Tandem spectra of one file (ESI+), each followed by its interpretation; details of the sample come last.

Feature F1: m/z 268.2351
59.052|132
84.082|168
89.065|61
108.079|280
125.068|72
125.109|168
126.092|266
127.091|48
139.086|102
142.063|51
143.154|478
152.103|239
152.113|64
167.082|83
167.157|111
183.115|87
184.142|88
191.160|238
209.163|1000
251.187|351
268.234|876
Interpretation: Mass differences fit C3H9N to 209.163. By mass alone: 143.154 C8H19N2+. No confident formula. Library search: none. Retention time: 455 s.

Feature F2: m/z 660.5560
203.180|37 C15H23+
269.230|69
287.237|115 C20H31O+
337.268|45
337.279|37
338.215|49
339.289|790 C21H39O3+
361.277|152
625.515|443
643.530|307 C39H72NaO5+
660.555|1000 C39H75NNaO5+ (precursor)
Interpretation: Best ion formula, uncertain: C39H75NNaO5+. Another ion of the same compound would help confirm this. Estimated probability 0.79. Retention time: 458 s.

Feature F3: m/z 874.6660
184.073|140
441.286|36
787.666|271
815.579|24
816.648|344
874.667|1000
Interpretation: Best ion formula, uncertain: C52H93NO7P+. Retention time: 459 s.

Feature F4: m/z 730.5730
307.300|15 C21H39O+
311.261|16
339.289|337 C21H39O3+
392.292|177 C20H43NO4P+
462.300|24 C23H45NO6P+
589.554|105 C39H73O3+
712.558|15
730.572|1000 C41H81NO7P+ (precursor)
Interpretation: A weak lead: PE O-36:2, C41H80NO7P, [M+H]+. Estimated probability 0.55. Retention time: 461 s.

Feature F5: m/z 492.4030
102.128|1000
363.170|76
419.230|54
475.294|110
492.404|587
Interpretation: By mass alone: 102.128 C6H16N+. Candidate ion formulas, none certain: C30H54NO4+, score 0.44. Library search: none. Retention time: 466 s.

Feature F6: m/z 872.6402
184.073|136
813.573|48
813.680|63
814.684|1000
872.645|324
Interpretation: Best ion formula, uncertain: C50H90NNaO7P+. What was isolated is the M+2 isotope of that ion. Retention time: 467 s.

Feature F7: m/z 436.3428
88.113|40
113.131|28
149.023|511 C8H5O3+
167.034|86 C8H7O4+
261.151|45
279.161|119 C16H23O4+
335.202|33
353.208|27
391.284|632 C24H39O4+
419.309|42
419.333|50
436.341|1000 C26H46NO4+ (precursor)
Interpretation: Likely formula C26H42O4 ([M+NH4]+, ion C26H46NO4+). Class: Benzene and substituted derivatives. A better scan would help confirm this. Estimated probability 0.85. Retention time: 473 s.

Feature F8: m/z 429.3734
88.112|28
137.096|9 C9H13O+
149.095|15 C10H13O+
159.118|9 C12H15+
163.113|32
165.091|189 C10H13O2+
173.131|12
175.113|9
177.090|14
177.127|10 C12H17O+
179.105|10
191.105|31
201.127|9 C14H17O+
205.121|41
233.158|21
272.162|11
275.197|10
359.301|9
383.339|13
401.345|10
411.370|23
429.372|1000 C29H49O2+ (precursor)
Interpretation: Composition C29H49O2+; not identified further. Class: Prenol lipids. A better scan would help confirm this. Estimated probability 0.97. Retention time: 476 s.
Chance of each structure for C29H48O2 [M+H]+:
  Cc1c(C)c2c(c(C)c1O)C=CC(C)(CCCC(C)CCCC(C)CCCC(C)C)O2 (0.24)
  C=C(C)C(CCC(C)CCCC(C)C)CCC1(C)CCc2c(C)c(O)c(C)c(C)c2O1 (0.04)
  none of these (0.72)

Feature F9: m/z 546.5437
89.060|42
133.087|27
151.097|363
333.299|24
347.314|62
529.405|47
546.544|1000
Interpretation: By mass alone: 133.087 C6H13O3+, 89.060 C4H9O2+. No confident formula. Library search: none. Retention time: 481 s.

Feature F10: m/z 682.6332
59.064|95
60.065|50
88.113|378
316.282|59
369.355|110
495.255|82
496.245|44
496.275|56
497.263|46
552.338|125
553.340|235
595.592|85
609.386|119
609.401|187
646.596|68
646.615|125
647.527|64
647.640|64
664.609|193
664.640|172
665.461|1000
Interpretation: Best ion formula, uncertain: C42H84NO5+. Retention time: 482 s.

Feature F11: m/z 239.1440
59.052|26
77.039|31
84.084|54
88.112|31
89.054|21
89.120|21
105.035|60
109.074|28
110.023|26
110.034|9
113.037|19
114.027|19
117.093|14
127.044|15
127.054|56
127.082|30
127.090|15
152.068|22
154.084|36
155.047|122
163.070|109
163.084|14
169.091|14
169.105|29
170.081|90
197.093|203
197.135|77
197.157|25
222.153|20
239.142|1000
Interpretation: By mass alone: 127.054 C10H7+, 88.112 C5H14N+, 77.039 C6H5+. No confident formula. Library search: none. Retention time: 483 s.

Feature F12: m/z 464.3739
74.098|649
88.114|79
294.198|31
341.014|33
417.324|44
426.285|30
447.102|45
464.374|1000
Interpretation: Best ion formula, uncertain: C28H50NO4+. A better scan would help confirm this. Retention time: 483 s.

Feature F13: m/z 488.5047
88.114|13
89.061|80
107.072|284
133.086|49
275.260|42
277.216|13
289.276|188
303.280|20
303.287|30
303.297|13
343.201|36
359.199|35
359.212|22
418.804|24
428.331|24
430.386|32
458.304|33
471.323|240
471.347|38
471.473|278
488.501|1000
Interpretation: Best ion formula, uncertain: C30H66NO3+. A better scan would help confirm this. Retention time: 484 s.

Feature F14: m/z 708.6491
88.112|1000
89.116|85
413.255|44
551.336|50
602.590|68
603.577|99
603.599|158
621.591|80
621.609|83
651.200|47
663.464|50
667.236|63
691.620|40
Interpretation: Candidate ion formulas, none certain: C44H86NO5+, score 0.91. Assuming C44H86NO5+: fragment formulas: 602.590 C40H76NO2+, 88.112 C5H14N+. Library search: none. Retention time: 485 s.

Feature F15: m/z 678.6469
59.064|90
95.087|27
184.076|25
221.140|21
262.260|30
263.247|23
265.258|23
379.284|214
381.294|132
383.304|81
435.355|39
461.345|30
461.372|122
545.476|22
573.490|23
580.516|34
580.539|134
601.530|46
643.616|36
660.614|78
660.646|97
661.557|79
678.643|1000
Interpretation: Likely inorganic or metal-containing ion. A better scan would help confirm this. Estimated probability 0.76. Retention time: 486 s.

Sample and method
Organism or sample type: Homo sapiens
Clinical group: healthy control
Treatment: peak exercise
Material: plasma
Method: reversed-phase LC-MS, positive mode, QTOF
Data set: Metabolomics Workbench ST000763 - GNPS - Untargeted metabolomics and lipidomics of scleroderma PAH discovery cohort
